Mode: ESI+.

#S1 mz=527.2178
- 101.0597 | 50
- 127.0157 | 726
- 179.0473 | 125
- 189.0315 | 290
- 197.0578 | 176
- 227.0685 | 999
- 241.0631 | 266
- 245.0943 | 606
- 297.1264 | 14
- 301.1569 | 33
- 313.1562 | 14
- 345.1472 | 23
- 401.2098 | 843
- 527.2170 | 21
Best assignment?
C22H41O10P2+; most likely C22H40O10P2 as [M+H]+. No structure assigned. Confidence 0.81. It comes off at 4.4 min.
Peak formulas, by exact mass: 527.2170: C22H41O10P2+ (precursor); 401.2098: C20H34O6P+; 245.0943: C11H18O4P+; 241.0631: C11H14O4P+; 227.0685: C7H16O6P+; 197.0578: C6H14O5P+; 189.0315: C7H10O4P+; 179.0473: C6H12O4P+; 127.0157: C2H8O4P+; 101.0597: C5H9O2+
Ranked candidates for C22H40O10P2 [M+H]+: COP(=O)(OC)OCC(CO)(CO)COP(=O)(OC)Oc1ccc(C(C)(C)C)cc1C(C)(C)C (in silico) (14%); not listed (86%)

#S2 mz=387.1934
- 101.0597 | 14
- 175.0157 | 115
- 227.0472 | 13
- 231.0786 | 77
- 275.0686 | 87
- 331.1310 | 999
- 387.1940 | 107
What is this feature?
Best ion formula, uncertain: C22H23N6O+. Another ion of the same compound would help confirm this. Confidence 0.55. It comes off at 4.6 min.
Peak formulas, by exact mass: 387.1940: C22H23N6O+ (precursor); 331.1310: C18H15N6O+ loss of C4H8

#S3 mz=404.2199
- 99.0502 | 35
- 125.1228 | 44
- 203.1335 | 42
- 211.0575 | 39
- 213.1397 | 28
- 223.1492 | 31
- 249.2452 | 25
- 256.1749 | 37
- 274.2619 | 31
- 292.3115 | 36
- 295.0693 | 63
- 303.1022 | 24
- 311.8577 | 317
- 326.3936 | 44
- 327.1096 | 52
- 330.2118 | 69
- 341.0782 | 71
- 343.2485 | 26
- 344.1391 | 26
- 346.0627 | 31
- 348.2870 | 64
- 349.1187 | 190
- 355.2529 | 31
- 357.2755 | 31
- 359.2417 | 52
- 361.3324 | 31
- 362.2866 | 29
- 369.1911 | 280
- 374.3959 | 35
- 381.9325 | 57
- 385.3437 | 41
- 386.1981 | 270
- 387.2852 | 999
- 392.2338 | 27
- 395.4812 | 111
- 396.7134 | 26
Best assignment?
Best ion formula, uncertain: C22H26N7O+. A better scan would help confirm this. Much of the strong signal is not assigned to this ion. It comes off at 4.6 min.

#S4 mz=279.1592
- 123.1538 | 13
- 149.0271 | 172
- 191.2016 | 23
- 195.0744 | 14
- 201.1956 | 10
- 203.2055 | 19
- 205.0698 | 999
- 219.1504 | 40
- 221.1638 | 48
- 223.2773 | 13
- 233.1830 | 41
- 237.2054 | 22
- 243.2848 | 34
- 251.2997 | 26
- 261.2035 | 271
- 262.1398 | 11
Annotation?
Ion formula C16H23O4+; adduct and structure open. A better scan would help confirm this. Much of the strong signal is not assigned to this ion. It comes off at 4.8 min.

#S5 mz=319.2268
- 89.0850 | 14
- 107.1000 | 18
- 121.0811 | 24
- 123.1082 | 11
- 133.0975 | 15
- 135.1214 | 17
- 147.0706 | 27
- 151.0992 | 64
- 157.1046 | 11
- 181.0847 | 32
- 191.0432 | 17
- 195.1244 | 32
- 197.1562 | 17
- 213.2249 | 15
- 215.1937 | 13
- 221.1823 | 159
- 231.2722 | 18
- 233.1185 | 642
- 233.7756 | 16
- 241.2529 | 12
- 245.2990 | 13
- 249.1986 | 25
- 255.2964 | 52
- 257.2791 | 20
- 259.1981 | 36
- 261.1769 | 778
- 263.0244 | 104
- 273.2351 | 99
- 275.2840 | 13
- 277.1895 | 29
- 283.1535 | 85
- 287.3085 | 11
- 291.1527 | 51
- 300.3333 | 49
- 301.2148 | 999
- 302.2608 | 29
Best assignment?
C20H31O3+; most likely C20H30O3 as [M+H]+. No structure assigned. It comes off at 4.9 min.

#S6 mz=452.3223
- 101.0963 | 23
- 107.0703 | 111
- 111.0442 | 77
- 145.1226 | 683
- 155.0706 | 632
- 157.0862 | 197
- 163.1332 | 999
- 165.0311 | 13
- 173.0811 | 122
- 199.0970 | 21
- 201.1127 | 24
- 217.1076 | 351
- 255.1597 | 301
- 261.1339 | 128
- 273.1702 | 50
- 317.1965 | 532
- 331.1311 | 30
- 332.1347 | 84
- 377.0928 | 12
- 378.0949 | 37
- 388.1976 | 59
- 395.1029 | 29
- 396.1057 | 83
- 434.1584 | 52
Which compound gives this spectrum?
[M+NH4]+ of C22H42O8, probably Bis[2-(2-butoxyethoxy)ethyl] hexandioate, CCCCOCCOCCOC(=O)CCCCC(=O)OCCOCCOCCCC. Confidence 0.72. It comes off at 4.9 min.
Peak formulas, by exact mass: 217.1076: C10H17O5+; 173.0811: C8H13O4+; 163.1332: C8H19O3+; 157.0862: C8H13O3+; 155.0706: C8H11O3+; 145.1226: C8H17O2+; 111.0442: C6H7O2+; 107.0703: C4H11O3+
Ranked candidates for C22H42O8 [M+NH4]+: Bis[2-(2-butoxyethoxy)ethyl] hexandioate, CCCCOCCOCCOC(=O)CCCCC(=O)OCCOCCOCCCC (72%); bis[2-[2-(2-methylpropoxy)ethoxy]ethyl] hexanedioate, CC(C)COCCOCCOC(=O)CCCCC(=O)OCCOCCOCC(C)C (7%); bis[2-(2-butoxyethoxy)ethyl] 3-methylpentanedioate, CCCCOCCOCCOC(=O)CC(C)CC(=O)OCCOCCOCCCC (3%); not listed (18%)

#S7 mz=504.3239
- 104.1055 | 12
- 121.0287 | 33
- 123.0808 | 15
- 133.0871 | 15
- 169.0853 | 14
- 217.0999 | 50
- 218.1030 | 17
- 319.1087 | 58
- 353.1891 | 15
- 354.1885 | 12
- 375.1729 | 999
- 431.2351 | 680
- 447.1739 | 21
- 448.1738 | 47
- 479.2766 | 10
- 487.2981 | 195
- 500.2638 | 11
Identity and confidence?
Best ion formula, uncertain: C29H47NO4P+. Confidence 0.59. It comes off at 5.0 min.
Peak formulas, by exact mass: 487.2981: C29H44O4P+ loss of NH3; 431.2351: C25H36O4P+ loss of C4H11N; 375.1729: C21H28O4P+; 319.1087: C17H20O4P+; 217.0999: C10H18O3P+
Ranked candidates for C29H43O4P [M+NH4]+: CC(C)(C)c1cc2c(c(C(C)(C)C)c1)OP(=O)(O)Oc1c(cc(C(C)(C)C)cc1C(C)(C)C)C2 (47%); not listed (53%)

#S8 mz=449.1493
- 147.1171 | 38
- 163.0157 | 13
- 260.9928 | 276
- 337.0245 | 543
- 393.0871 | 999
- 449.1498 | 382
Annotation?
Losses from the precursor: C4H8 to 393.0871. Ranked ion formulas (unconfirmed): C19H31O8P2+ 0.40. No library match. It comes off at 5.0 min.

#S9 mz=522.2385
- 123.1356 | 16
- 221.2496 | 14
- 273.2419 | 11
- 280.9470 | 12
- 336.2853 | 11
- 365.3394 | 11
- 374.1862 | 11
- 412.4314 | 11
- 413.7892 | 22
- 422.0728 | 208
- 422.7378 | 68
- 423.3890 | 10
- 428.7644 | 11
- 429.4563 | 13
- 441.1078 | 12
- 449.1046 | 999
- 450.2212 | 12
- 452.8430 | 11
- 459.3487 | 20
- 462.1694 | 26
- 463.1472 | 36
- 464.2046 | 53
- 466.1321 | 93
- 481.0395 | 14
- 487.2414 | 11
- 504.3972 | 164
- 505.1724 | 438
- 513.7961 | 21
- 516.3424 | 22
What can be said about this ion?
Best ion formula, uncertain: C32H32N3O4+. A better scan would help confirm this. Much of the strong signal is not assigned to this ion. It comes off at 5.0 min.

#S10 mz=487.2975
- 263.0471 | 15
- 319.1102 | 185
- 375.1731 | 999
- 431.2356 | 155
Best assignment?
Tentatively CC(C)(C)c1cc2c(c(C(C)(C)C)c1)OP(=O)(O)Oc1c(cc(C(C)(C)C)cc1C(C)(C)C)C2 (C29H43O4P, [M+H]+). Likely class: Organic phosphoric acids and derivatives. Confidence 0.54. It comes off at 5.1 min.
Peak formulas, by exact mass: 431.2356: C25H36O4P+ loss of C4H8; 375.1731: C21H28O4P+; 319.1102: C17H20O4P+
Ranked candidates for C29H43O4P [M+H]+: CC(C)(C)c1cc2c(c(C(C)(C)C)c1)OP(=O)(O)Oc1c(cc(C(C)(C)C)cc1C(C)(C)C)C2 (54%); CC(C)(C)c1ccc2c(C(C)(C)C)c1Cc1c(C(C)(C)C)ccc(c1C(C)(C)C)OP(=O)(O)O2 (4%); COP1(=O)Oc2c(cc(C(C)(C)C)cc2C(C)(C)C)-c2cc(C(C)(C)C)cc(C(C)(C)C)c2O1 (4%); CC(C)(C)c1cc2c(c(C(C)(C)C)c1)Cc1c(cc(C(C)(C)C)cc1C(C)(C)C)OP(=O)(O)O2 (4%); not listed (34%)

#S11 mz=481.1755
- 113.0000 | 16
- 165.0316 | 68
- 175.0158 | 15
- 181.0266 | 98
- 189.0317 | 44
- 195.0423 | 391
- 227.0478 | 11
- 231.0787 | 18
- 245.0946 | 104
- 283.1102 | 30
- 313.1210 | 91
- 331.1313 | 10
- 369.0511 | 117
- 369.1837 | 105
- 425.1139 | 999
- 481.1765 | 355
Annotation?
Losses from the precursor: C4H8 to 425.1139. Ranked ion formulas (unconfirmed): C20H35O9P2+ 0.42. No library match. It comes off at 5.2 min.

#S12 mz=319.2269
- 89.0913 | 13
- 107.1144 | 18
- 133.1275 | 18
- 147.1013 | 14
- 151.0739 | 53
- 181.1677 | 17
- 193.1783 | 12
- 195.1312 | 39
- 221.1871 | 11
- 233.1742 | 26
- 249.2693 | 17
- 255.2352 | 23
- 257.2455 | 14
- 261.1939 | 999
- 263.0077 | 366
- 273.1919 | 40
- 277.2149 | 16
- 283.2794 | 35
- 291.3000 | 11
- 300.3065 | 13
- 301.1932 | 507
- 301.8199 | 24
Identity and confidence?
Ion formula C20H31O3+; adduct and structure open. A better scan would help confirm this. Much of the strong signal is not assigned to this ion. It comes off at 5.2 min.

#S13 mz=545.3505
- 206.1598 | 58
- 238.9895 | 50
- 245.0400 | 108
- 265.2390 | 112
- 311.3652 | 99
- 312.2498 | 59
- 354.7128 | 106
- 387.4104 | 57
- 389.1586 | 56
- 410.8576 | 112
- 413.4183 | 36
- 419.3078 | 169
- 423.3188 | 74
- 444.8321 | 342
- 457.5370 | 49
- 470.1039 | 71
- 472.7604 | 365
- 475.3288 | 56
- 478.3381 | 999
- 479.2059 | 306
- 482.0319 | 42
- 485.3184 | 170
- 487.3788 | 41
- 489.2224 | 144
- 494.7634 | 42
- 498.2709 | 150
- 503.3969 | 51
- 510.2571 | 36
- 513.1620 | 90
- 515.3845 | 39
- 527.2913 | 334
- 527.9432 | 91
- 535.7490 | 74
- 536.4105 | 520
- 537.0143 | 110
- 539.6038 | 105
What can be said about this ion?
Best ion formula, uncertain: C31H50N2O4P+. Another ion of the same compound would help confirm this. Much of the strong signal is not assigned to this ion. It comes off at 5.3 min.

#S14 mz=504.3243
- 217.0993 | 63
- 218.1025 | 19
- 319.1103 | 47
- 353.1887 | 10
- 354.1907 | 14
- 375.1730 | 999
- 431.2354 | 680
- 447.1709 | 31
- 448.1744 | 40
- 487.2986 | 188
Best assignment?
Best ion formula, uncertain: C29H47NO4P+. Confidence 0.59. It comes off at 5.3 min.
Peak formulas, by exact mass: 487.2986: C29H44O4P+ loss of NH3; 431.2354: C25H36O4P+ loss of C4H11N; 375.1730: C21H28O4P+; 319.1103: C17H20O4P+; 217.0993: C10H18O3P+
Ranked candidates for C29H43O4P [M+NH4]+: CC(C)(C)c1cc2c(c(C(C)(C)C)c1)OP(=O)(O)Oc1c(cc(C(C)(C)C)cc1C(C)(C)C)C2 (47%); not listed (53%)

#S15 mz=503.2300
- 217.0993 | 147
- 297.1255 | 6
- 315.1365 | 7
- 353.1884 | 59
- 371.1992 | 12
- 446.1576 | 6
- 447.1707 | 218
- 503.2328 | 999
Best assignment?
Best ion formula, uncertain: C25H35N4O5S+. A better scan would help confirm this. Confidence 0.71. It comes off at 5.4 min.
Peak formulas, by exact mass: 503.2328: C25H35N4O5S+ (precursor); 447.1707: C21H27N4O5S+ loss of C4H8; 371.1992: C18H31N2O4S+; 353.1884: C18H29N2O3S+

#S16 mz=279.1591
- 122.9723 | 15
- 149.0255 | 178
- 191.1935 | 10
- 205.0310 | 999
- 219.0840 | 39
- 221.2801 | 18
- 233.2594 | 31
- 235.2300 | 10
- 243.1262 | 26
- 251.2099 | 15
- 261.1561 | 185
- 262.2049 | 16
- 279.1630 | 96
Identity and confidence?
Ion formula C16H23O4+; adduct and structure open. A better scan would help confirm this. Much of the strong signal is not assigned to this ion. It comes off at 5.5 min.

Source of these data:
Instrument: LTQ Velos ETD
Method: LC-MS/MS lipidomics, positive mode
Run type: pooled QC
Project: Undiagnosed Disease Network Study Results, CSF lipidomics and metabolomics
